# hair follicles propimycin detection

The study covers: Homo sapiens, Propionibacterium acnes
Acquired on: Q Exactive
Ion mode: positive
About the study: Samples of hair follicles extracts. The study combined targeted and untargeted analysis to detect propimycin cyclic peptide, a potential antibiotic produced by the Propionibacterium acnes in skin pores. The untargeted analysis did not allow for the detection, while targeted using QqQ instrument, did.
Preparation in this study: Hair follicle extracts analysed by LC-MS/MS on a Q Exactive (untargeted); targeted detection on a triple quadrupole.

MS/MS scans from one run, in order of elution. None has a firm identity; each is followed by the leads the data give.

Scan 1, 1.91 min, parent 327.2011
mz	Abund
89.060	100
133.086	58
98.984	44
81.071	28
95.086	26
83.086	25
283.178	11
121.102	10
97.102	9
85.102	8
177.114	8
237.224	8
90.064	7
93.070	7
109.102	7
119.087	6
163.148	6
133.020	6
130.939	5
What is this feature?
Likely heptaethylene glycol, OCCOCCOCCOCCOCCOCCOCCO (C14H30O8, [M+H]+). Class: Organooxygen compounds. This scan alone may not settle the call. (p = 0.88).
Candidates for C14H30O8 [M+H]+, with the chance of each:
heptaethylene glycol, OCCOCCOCCOCCOCCOCCOCCO, p=0.88
other, p=0.12
Peak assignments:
81.071: C6H9+
83.086: C6H11+
85.102: C6H13+
89.060: C4H9O2+
93.070: C7H9+
95.086: C7H11+
97.102: C7H13+
109.102: C8H13+
133.086: C6H13O3+ (loss of C8H18O5)
163.148: C12H19+ (loss of C2H12O8)

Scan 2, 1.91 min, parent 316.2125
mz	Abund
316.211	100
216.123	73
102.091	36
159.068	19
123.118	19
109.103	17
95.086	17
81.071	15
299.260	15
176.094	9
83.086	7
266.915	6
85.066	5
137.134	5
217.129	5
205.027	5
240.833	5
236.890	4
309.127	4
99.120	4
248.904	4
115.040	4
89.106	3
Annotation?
C16H30NO5+; most likely C16H29NO5 as [M+H]+. No structure assigned. This scan alone may not settle the call. (p = 0.71).
Candidates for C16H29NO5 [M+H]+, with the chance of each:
COC(=O)CCC(=O)OCCN1C(C)(C)CC(O)CC1(C)C, p=0.26
other, p=0.74
Peak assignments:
81.071: C6H9+
83.086: C6H11+
85.066: C5H9O+
95.086: C7H11+
102.091: C5H12NO+
159.068: C10H9NO+•
216.123: C10H18NO4+ (loss of C6H12O)
316.211: C16H30NO5+ (precursor)

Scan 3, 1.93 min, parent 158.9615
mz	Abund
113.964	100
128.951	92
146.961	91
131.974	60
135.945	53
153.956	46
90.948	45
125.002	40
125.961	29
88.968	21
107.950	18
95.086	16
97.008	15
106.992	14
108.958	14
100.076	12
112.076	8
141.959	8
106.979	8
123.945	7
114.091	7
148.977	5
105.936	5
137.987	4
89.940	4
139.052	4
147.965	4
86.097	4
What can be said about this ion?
Reads as inorganic or metal-containing ion. (p = 0.80)

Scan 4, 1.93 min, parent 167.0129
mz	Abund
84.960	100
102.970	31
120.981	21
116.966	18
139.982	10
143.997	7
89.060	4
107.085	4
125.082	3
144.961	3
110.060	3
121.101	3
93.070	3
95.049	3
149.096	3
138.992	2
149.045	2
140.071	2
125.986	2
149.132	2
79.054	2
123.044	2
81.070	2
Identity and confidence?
Reads as inorganic or metal-containing ion. (p = 0.80)

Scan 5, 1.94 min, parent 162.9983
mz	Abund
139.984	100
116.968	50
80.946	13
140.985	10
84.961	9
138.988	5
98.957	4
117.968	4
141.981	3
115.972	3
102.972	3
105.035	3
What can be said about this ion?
Reads as inorganic or metal-containing ion. (p = 0.80)

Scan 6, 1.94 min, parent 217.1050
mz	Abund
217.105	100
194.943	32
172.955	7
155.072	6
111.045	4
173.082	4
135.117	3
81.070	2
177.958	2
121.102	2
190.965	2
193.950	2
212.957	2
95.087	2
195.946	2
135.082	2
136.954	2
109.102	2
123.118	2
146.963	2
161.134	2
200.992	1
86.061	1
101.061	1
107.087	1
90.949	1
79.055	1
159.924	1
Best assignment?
Small ions: 81.070 C6H9+.

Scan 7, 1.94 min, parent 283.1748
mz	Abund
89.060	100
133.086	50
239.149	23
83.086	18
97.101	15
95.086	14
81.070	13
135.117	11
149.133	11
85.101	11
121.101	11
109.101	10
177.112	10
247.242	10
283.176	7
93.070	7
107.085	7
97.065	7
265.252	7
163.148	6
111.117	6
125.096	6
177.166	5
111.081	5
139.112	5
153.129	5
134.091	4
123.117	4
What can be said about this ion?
Likely Hexaethylene glycol, OCCOCCOCCOCCOCCOCCO (C12H26O7, [M+H]+). (p = 0.78).
Candidates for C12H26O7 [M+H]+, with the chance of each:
Hexaethylene glycol, OCCOCCOCCOCCOCCOCCO, p=0.78
other, p=0.22
Peak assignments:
81.070: C6H9+
83.086: C6H11+
85.101: C6H13+ (loss of C6H14O7)
89.060: C4H9O2+ (loss of C8H18O5)
93.070: C7H9+ (loss of C5H18O7)
95.086: C7H11+ (loss of C5H16O7)
97.065: C6H9O+ (loss of C6H18O6)
97.101: C7H13+ (loss of C5H14O7)
107.085: C8H11+ (loss of C4H16O7)
109.101: C8H13+ (loss of C4H14O7)
111.081: C7H11O+ (loss of C5H16O6)
111.117: C8H15+ (loss of C4H12O7)
125.096: C8H13O+ (loss of C4H14O6)
133.086: C6H13O3+ (loss of C6H14O4)
139.112: C9H15O+ (loss of C3H12O6)
149.133: C11H17+ (loss of CH10O7)
177.112: C8H17O4+ (loss of C4H10O3)
239.149: C10H23O6+ (loss of C2H4O)
283.176: C12H27O7+ (precursor)

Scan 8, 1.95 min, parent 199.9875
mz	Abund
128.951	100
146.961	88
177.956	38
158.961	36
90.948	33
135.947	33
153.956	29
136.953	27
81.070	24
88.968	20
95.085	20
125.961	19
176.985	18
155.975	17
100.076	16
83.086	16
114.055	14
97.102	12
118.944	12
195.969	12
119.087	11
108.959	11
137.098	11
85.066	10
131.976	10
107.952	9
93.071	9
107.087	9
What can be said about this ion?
Reads as inorganic or metal-containing ion. (p = 0.80)

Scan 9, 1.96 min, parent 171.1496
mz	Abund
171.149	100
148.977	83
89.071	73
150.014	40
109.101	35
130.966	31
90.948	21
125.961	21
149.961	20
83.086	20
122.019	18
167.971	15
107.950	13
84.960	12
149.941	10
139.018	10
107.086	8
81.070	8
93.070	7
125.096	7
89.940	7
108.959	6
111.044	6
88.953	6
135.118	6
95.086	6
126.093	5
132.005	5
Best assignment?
Best ion formula, uncertain: C9H19N2O+. Some main peaks are unassigned, so the spectrum may be mixed.

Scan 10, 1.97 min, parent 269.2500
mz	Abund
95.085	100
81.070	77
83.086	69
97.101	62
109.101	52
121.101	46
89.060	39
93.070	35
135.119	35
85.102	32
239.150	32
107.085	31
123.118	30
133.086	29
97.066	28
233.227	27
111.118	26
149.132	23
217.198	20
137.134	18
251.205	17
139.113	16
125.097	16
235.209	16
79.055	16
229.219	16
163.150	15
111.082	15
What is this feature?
Unknown.

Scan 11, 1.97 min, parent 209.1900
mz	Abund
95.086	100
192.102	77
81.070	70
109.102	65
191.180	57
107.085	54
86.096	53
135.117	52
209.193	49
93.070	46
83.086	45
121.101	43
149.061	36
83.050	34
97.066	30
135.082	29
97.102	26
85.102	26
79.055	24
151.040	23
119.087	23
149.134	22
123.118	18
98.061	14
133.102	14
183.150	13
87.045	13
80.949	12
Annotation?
Precursor loses H2O to 191.180. Small ions: 107.085 C8H11+, 97.066 C6H9O+, 95.086 C7H11+, 93.070 C7H9+, 85.102 C6H13+, 83.086 C6H11+, 83.050 C5H7O+, 81.070 C6H9+, 79.055 C6H7+.

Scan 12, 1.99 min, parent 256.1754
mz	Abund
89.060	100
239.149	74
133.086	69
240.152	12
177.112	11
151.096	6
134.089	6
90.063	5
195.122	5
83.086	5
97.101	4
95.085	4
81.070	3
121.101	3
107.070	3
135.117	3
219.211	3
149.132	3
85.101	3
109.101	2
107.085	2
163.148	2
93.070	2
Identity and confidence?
Likely pentaethylene glycol, OCCOCCOCCOCCOCCO (C10H22O6, [M+NH4]+). (p = 0.78).
Candidates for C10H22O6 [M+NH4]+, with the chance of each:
pentaethylene glycol, OCCOCCOCCOCCOCCO, p=0.78
other, p=0.22
Peak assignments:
83.086: C6H11+ (loss of C4H15NO6)
89.060: C4H9O2+ (loss of C6H17NO4)
133.086: C6H13O3+ (loss of C4H13NO3)
151.096: C6H15O4+ (loss of C4H11NO2)
177.112: C8H17O4+ (loss of C2H9NO2)
195.122: C8H19O5+ (loss of C2H7NO)
239.149: C10H23O6+ (loss of NH3)

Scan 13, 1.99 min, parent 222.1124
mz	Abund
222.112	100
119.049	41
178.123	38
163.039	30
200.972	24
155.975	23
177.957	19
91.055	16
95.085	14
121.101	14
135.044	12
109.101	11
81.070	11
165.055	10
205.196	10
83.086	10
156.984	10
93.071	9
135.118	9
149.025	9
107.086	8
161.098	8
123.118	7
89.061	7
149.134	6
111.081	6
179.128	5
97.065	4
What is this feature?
Best ion formula, uncertain: C12H16NO3+. (p = 0.70).
Peak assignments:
81.070: C6H9+ (loss of C6H7NO3)
83.086: C6H11+ (loss of C6H5NO3)
91.055: C7H7+ (loss of C5H9NO3)
93.071: C7H9+ (loss of C5H7NO3)
95.085: C7H11+ (loss of C5H5NO3)
97.065: C6H9O+ (loss of C6H7NO2)
107.086: C8H11+ (loss of C4H5NO3)
109.101: C8H13+ (loss of C4H3NO3)
111.081: C7H11O+ (loss of C5H5NO2)
119.049: C8H7O+ (loss of C4H9NO2)
135.044: C8H7O2+ (loss of C4H9NO)
163.039: C9H7O3+ (loss of C3H9N)
165.055: C9H9O3+ (loss of C3H7N)
178.123: C11H16NO+ (loss of CO2)
222.112: C12H16NO3+ (precursor)

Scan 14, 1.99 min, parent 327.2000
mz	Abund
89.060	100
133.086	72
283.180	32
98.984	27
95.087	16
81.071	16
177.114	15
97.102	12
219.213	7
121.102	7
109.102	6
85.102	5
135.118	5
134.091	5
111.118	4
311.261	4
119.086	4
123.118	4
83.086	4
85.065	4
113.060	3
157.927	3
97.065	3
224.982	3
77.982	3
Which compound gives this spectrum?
Likely heptaethylene glycol, OCCOCCOCCOCCOCCOCCOCCO (C14H30O8, [M+H]+). (p = 0.82).
Candidates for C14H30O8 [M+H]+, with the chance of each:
heptaethylene glycol, OCCOCCOCCOCCOCCOCCOCCO, p=0.82
other, p=0.18
Peak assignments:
81.071: C6H9+
85.102: C6H13+
89.060: C4H9O2+
97.102: C7H13+
109.102: C8H13+
133.086: C6H13O3+ (loss of C8H18O5)

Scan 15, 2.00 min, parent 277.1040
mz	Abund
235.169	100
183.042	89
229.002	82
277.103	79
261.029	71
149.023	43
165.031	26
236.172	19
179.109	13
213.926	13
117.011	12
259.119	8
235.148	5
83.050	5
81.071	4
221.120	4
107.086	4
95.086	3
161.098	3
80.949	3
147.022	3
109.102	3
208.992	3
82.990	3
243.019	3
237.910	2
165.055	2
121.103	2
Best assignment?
Best ion formula, uncertain: C10H22KO6+. This ion alone may not settle the call.

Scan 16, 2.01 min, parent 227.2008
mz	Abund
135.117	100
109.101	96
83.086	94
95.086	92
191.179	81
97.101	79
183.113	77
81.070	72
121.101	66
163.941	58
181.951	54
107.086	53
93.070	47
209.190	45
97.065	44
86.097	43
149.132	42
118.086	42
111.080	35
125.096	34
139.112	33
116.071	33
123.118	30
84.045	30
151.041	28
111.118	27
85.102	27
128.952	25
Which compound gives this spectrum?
Precursor loses H2O to 209.190, 2 H2O to 191.179. Small ions: 125.096 C8H13O+, 109.101 C8H13+, 97.101 C7H13+, 95.086 C7H11+, 85.102 C6H13+, 83.086 C6H11+, 81.070 C6H9+.

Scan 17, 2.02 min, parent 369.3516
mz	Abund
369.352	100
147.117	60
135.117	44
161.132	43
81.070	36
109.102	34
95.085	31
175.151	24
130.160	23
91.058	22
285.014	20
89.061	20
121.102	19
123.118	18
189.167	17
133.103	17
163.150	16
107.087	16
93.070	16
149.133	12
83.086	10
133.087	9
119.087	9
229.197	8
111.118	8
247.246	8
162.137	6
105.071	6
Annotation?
The ion is C27H45+. This scan alone may not settle the call.

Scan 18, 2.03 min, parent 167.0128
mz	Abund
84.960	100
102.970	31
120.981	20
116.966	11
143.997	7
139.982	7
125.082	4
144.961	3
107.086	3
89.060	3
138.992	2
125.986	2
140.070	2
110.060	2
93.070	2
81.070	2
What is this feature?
Reads as inorganic or metal-containing ion. (p = 0.80)

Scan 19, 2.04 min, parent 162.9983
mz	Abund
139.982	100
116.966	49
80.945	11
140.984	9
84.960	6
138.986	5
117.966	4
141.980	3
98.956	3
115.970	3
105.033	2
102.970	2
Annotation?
Reads as inorganic or metal-containing ion. (p = 0.80)
